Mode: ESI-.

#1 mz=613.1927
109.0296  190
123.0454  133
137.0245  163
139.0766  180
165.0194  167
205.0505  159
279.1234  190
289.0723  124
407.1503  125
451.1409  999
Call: Best ion formula, uncertain: C31H33O13-. Collision energy 27.5.
Peak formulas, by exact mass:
m/z 451.1409 C25H23O8- (loss of C6H10O5)
m/z 407.1503 C24H23O6-
m/z 289.0723 C15H13O6-
m/z 279.1234 C15H19O5-
m/z 205.0505 C11H9O4-
m/z 165.0194 C8H5O4-
m/z 139.0766 C8H11O2-
m/z 137.0245 C7H5O3-
m/z 123.0454 C7H7O2-
m/z 109.0296 C6H5O2-

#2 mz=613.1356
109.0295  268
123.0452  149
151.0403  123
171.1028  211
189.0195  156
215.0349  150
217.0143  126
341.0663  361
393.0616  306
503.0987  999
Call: Best ion formula, uncertain: C33H25O12-. Collision energy 27.5.
Peak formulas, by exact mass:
m/z 503.0987 C27H19O10- (loss of C6H6O2)
m/z 393.0616 C21H13O8-
m/z 341.0663 C18H13O7-
m/z 215.0349 C12H7O4-
m/z 151.0403 C8H7O3-
m/z 123.0452 C7H7O2-
m/z 109.0295 C6H5O2-

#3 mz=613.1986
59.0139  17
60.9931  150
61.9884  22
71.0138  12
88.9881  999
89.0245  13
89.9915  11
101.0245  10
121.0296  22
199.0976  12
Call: Best ion formula, uncertain: C24H37O18-. Collision energy 27.5.
Peak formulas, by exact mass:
m/z 88.9881 C2HO4-
m/z 60.9931 CHO3-

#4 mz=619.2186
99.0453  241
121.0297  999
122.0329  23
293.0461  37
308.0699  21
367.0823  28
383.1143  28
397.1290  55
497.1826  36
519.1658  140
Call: Tentatively CC=C(C)C(=O)OC1c2cc3c(c(OC)c2-c2c(cc(OC)c(OC)c2O)C(OC(=O)c2ccccc2)C(C)(O)C1C)OCO3 or a related isomer (C34H36O11, [M-H]-). Likely class: Tannins. Collision energy 27.5.
Peak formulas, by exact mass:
m/z 519.1658 C29H27O9- (loss of C5H8O2)
m/z 397.1290 C22H21O7-
m/z 121.0297 C7H5O2-
m/z 99.0453 C5H7O2-

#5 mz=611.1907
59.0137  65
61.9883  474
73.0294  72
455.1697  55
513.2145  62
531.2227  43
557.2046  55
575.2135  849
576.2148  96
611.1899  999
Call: Fragments with one fitting formula: 73.0294 C3H5O2-, 59.0137 C2H3O2-. No formula scored well. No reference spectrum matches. Collision energy 27.5.

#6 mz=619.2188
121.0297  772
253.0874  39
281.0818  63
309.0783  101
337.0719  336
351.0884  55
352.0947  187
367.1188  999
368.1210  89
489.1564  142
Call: Best ion formula, uncertain: C34H35O11-. Collision energy 27.5.
Peak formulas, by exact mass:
m/z 489.1564 C28H25O8- (loss of C6H10O3)
m/z 367.1188 C21H19O6-
m/z 351.0884 C20H15O6-
m/z 337.0719 C19H13O6-
m/z 309.0783 C18H13O5-
m/z 281.0818 C17H13O4-
m/z 121.0297 C7H5O2-

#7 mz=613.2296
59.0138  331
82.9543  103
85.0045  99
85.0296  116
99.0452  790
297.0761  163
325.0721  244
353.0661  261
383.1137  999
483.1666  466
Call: Best ion formula, uncertain: C32H37O12-. Collision energy 27.5.
Peak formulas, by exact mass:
m/z 483.1666 C26H27O9- (loss of C6H10O3)
m/z 383.1137 C21H19O7-
m/z 325.0721 C18H13O6-
m/z 99.0452 C5H7O2-
m/z 85.0296 C4H5O2-
m/z 59.0138 C2H3O2-

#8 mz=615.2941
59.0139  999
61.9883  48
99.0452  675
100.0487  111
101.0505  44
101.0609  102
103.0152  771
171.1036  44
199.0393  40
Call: Fragments with one fitting formula: 101.0609 C5H9O2-, 99.0452 C5H7O2-, 59.0139 C2H3O2-. No formula scored well. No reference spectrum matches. Collision energy 27.5.

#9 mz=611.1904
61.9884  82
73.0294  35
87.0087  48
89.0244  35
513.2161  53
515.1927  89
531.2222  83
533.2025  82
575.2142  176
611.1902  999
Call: Best ion formula, uncertain: C29H36ClO12-. Collision energy 27.5.
Peak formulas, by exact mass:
m/z 611.1902 C29H36ClO12- precursor
m/z 575.2142 C29H35O12- (loss of HCl)
m/z 533.2025 C27H33O11- (loss of C2H3ClO)
m/z 515.1927 C27H31O10- (loss of C2H5ClO2)
m/z 89.0244 C3H5O3-
m/z 87.0087 C3H3O3-
m/z 73.0294 C3H5O2-

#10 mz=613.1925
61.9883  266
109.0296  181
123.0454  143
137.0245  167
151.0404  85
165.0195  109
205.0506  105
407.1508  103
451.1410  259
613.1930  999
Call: Neutral losses: C6H10O5 to 451.1410. Fragments with one fitting formula: 123.0454 C7H7O2-, 109.0296 C6H5O2-. No formula scored well. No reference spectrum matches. Collision energy 27.5.

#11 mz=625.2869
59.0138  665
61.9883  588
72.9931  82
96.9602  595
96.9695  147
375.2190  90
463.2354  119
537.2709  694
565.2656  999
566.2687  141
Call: Best ion formula, uncertain: C31H45O13-. Collision energy 27.5.
Peak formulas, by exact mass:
m/z 565.2656 C29H41O11- (loss of C2H4O2)
m/z 537.2709 C28H41O10- (loss of C3H4O3)
m/z 463.2354 C25H35O8- (loss of C6H10O5)
m/z 375.2190 C22H31O5-
m/z 72.9931 C2HO3-
m/z 59.0138 C2H3O2-

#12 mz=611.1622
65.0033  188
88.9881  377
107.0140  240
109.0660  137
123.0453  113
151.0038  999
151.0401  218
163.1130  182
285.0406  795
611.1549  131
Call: Tentatively CC1OC(OC2C(=O)c3c(O)cc(O)cc3OC2c2ccc(O)c(O)c2)C(O)C(OC2OC(CO)C(O)C(O)C2O)C1O or a related isomer (C27H32O16, [M-H]-). Likely class: Flavonoids. Collision energy 27.5.
Peak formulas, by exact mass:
m/z 285.0406 C15H9O6-
m/z 163.1130 C11H15O-
m/z 151.0401 C8H7O3-
m/z 123.0453 C7H7O2-
m/z 109.0660 C7H9O-
m/z 88.9881 C2HO4-
m/z 65.0033 C4HO-

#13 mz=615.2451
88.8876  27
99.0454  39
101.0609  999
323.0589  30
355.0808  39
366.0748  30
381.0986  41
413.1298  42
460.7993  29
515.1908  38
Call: Best ion formula, uncertain: C32H39O12-. Collision energy 27.5.
Peak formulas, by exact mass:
m/z 381.0986 C21H17O7-
m/z 101.0609 C5H9O2-

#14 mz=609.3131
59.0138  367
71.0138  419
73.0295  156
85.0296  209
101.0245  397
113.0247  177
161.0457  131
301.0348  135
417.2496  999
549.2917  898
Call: Ion C28H49O14-, likely [M+CH3COO]- of C26H46O12; structure open. Collision energy 27.5.
Peak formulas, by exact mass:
m/z 549.2917 C26H45O12- (loss of C2H4O2)
m/z 417.2496 C21H37O8- (loss of C7H12O6)
m/z 161.0457 C6H9O5-
m/z 113.0247 C5H5O3-
m/z 101.0245 C4H5O3-
m/z 85.0296 C4H5O2-
m/z 73.0295 C3H5O2-
m/z 71.0138 C3H3O2-
m/z 59.0138 C2H3O2-

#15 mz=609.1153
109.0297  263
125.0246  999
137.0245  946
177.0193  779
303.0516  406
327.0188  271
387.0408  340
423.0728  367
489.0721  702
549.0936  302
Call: Tentative formulas, best first: C23H31O15P2- (score 0.85, explains 96%). If right, neutral C23H32O15P2, [M-H]-. If C23H31O15P2-: assigned ions: 549.0936 C21H27O13P2-, 489.0721 C19H23O11P2-, 423.0728 C22H15O9-, 387.0408 C15H17O8P2-, 327.0188 C13H13O6P2-, 303.0516 C15H11O7-, 177.0193 C9H5O4-, 137.0245 C7H5O3-, 125.0246 C6H5O3-, 109.0297 C6H5O2-. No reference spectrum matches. Collision energy 27.5.

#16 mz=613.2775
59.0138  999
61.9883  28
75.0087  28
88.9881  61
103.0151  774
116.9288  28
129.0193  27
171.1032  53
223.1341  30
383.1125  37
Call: Fragments with one fitting formula: 171.1032 C9H15O3-, 59.0138 C2H3O2-. Tentative formulas, best first: C33H45N2O5S2- (score 0.10, explains 84%). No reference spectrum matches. Collision energy 27.5.

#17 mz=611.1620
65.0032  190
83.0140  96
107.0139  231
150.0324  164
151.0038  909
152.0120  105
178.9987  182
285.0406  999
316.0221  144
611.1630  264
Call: Tentatively CC1OC(OC2C(=O)c3c(O)cc(O)cc3OC2c2ccc(O)c(O)c2)C(O)C(OC2OC(CO)C(O)C(O)C2O)C1O or a related isomer (C27H32O16, [M-H]-). Likely class: Flavonoids. Collision energy 27.5.
Peak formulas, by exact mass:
m/z 611.1630 C27H31O16- precursor
m/z 316.0221 C15H8O8-•
m/z 285.0406 C15H9O6-
m/z 152.0120 C7H4O4-•
m/z 150.0324 C8H6O3-•
m/z 83.0140 C4H3O2-
m/z 65.0032 C4HO-

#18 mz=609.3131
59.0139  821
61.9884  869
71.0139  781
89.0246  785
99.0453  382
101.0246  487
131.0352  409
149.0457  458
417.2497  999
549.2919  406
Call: Best ion formula, uncertain: C28H49O14-. Collision energy 27.5.
Peak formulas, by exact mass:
m/z 549.2919 C26H45O12- (loss of C2H4O2)
m/z 417.2497 C21H37O8- (loss of C7H12O6)
m/z 149.0457 C5H9O5-
m/z 131.0352 C5H7O4-
m/z 101.0246 C4H5O3-
m/z 99.0453 C5H7O2-
m/z 89.0246 C3H5O3-
m/z 71.0139 C3H3O2-
m/z 59.0139 C2H3O2-

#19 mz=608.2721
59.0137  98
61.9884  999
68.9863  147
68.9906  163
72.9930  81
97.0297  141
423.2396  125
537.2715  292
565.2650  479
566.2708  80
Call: Tentative formulas, best first: C30H42NO12- (score 0.52, explains 67%). If C30H42NO12-: fragments: 565.2650 C29H41O11-, 537.2715 C28H41O10-, 423.2396 C23H35O7-, 97.0297 C5H5O2-, 72.9930 C2HO3-, 59.0137 C2H3O2-. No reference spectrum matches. Collision energy 27.5.

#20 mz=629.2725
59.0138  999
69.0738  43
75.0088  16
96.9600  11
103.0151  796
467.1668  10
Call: Fragments with one fitting formula: 59.0138 C2H3O2-. Tentative formulas, best first: C33H45N2O6S2- (score 0.10, explains 91%); C32H41N2O11- (score 0.10, explains 87%). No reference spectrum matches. Collision energy 27.5.

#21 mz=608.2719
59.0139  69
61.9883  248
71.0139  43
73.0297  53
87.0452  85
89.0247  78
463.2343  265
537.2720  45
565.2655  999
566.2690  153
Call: Tentative formulas, best first: C30H42NO12- (score 0.81, explains 90%). If C30H42NO12-: peaks explained: 565.2655 C29H41O11-, 537.2720 C28H41O10-, 463.2343 C25H35O8-, 89.0247 C3H5O3-, 87.0452 C4H7O2-, 73.0297 C3H5O2-, 71.0139 C3H3O2-, 59.0139 C2H3O2-. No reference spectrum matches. Collision energy 27.5.

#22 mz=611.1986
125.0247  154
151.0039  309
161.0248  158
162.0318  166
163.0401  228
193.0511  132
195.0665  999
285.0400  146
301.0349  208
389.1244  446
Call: Likely COc1cc(C2OCC3(O)C(c4ccc(OC5OC(CO)C(O)C(O)C5O)c(OC)c4)OCC23O)ccc1O or a close isomer (C26H32O13, [M+CH3COO]-). Collision energy 27.5.
Peak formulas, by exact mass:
m/z 389.1244 C20H21O8-
m/z 301.0349 C15H9O7-
m/z 285.0400 C15H9O6-
m/z 195.0665 C10H11O4-
m/z 193.0511 C10H9O4-
m/z 163.0401 C9H7O3-
m/z 162.0318 C9H6O3-•
m/z 161.0248 C9H5O3-
m/z 125.0247 C6H5O3-
Chance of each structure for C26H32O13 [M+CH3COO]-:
COc1cc(C2OCC3(O)C(c4ccc(OC5OC(CO)C(O)C(O)C5O)c(OC)c4)OCC23O)ccc1O: 33%
something else: 67%

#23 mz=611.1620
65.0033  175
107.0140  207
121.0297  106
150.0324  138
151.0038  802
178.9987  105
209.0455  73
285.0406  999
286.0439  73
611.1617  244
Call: Tentatively CC1OC(OC2C(=O)c3c(O)cc(O)cc3OC2c2ccc(O)c(O)c2)C(O)C(OC2OC(CO)C(O)C(O)C2O)C1O or a related isomer (C27H32O16, [M-H]-). Likely class: Flavonoids. Collision energy 27.5.
Peak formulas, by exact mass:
m/z 611.1617 C27H31O16- precursor
m/z 285.0406 C15H9O6-
m/z 209.0455 C10H9O5-
m/z 150.0324 C8H6O3-•
m/z 121.0297 C7H5O2-
m/z 65.0033 C4HO-

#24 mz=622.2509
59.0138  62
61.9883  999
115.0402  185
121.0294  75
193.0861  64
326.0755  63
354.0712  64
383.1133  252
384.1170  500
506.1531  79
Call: Fragments with one fitting formula: 115.0402 C5H7O3-, 59.0138 C2H3O2-. No formula scored well. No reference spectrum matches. Collision energy 27.5.

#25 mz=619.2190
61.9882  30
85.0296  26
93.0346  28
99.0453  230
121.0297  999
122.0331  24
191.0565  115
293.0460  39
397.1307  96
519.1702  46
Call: Tentatively CC=C(C)C(=O)OC1c2cc3c(c(OC)c2-c2c(cc(OC)c(OC)c2O)C(OC(=O)c2ccccc2)C(C)(O)C1C)OCO3 or a related isomer (C34H36O11, [M-H]-). Likely class: Tannins. Collision energy 27.5.
Peak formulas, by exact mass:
m/z 397.1307 C22H21O7-
m/z 191.0565 C7H11O6-
m/z 121.0297 C7H5O2-
m/z 99.0453 C5H7O2-

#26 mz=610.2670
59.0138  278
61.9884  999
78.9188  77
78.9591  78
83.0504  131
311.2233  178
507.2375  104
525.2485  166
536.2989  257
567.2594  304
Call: Fragments with one fitting formula: 83.0504 C5H7O-, 59.0138 C2H3O2-. No formula scored well. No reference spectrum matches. Collision energy 27.5.

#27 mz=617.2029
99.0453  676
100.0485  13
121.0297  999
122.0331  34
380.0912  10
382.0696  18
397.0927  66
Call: Tentatively CC=C(C)C(=O)OC1c2cc3c(c(OC)c2-c2c(cc(OC)c(OC)c2O)C(OC(=O)c2ccccc2)C2(CO2)C1C)OCO3 or a related isomer (C34H34O11, [M-H]-). Likely class: Tannins. Collision energy 27.5.
Peak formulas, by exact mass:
m/z 397.0927 C21H17O8-
m/z 121.0297 C7H5O2-
m/z 99.0453 C5H7O2-
Chance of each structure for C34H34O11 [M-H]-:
CC=C(C)C(=O)OC1c2cc3c(c(OC)c2-c2c(cc(OC)c(OC)c2O)C(OC(=O)c2ccccc2)C2(CO2)C1C)OCO3: 13%
something else: 87%

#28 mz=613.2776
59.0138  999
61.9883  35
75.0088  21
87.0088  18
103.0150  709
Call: Fragments with one fitting formula: 59.0138 C2H3O2-. Tentative formulas, best first: C32H41N2O10- (score 0.17, explains 100%); C33H45N2O5S2- (score 0.08, explains 100%). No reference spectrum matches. Collision energy 27.5.

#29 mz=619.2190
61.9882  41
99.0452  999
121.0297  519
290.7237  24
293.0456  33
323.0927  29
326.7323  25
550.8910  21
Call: Tentatively CC=C(C)C(=O)OC1c2cc3c(c(OC)c2-c2c(cc(OC)c(OC)c2O)C(OC(=O)c2ccccc2)C(C)(O)C1C)OCO3 or a related isomer (C34H36O11, [M-H]-). Likely class: Tannins. Collision energy 27.5.
Peak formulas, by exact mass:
m/z 121.0297 C7H5O2-
m/z 99.0452 C5H7O2-

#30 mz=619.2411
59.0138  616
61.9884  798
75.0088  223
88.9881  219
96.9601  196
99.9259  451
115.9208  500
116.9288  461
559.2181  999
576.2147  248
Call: Fragments with one fitting formula: 75.0088 C2H3O3-, 59.0138 C2H3O2-. No formula scored well. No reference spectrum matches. Collision energy 27.5.

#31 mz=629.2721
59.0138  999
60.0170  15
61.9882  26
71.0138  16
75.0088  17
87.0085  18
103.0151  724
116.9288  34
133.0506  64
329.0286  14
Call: Fragments with one fitting formula: 133.0506 C5H9O4-, 59.0138 C2H3O2-. Tentative formulas, best first: C33H45N2O6S2- (score 0.31, explains 85%); C32H41N2O11- (score 0.21, explains 79%). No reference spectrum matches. Collision energy 27.5.

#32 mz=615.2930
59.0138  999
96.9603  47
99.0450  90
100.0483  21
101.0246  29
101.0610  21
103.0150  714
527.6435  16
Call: Fragments with one fitting formula: 99.0450 C5H7O2-, 59.0138 C2H3O2-. Tentative formulas, best first: C32H43N2O10- (score 0.44, explains 83%). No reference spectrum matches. Collision energy 27.5.

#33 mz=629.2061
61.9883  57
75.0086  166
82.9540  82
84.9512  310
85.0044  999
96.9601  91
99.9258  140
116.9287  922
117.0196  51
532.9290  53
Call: Fragments with one fitting formula: 117.0196 C4H5O4-, 75.0086 C2H3O3-. No formula scored well. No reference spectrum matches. Collision energy 27.5.

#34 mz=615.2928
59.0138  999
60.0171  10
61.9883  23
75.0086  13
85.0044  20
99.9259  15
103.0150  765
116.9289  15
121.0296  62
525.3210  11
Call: Tentative formulas, best first: C32H43N2O10- (score 0.63, explains 77%). If right, neutral C32H44N2O10, [M-H]-. If C32H43N2O10-: peaks explained: 121.0296 C7H5O2-, 103.0150 C2H3N2O3-, 59.0138 C2H3O2-. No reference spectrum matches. Collision energy 27.5.

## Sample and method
Source given for the study: Schisandra chinensis
Acquired on: Q Exactive
Project: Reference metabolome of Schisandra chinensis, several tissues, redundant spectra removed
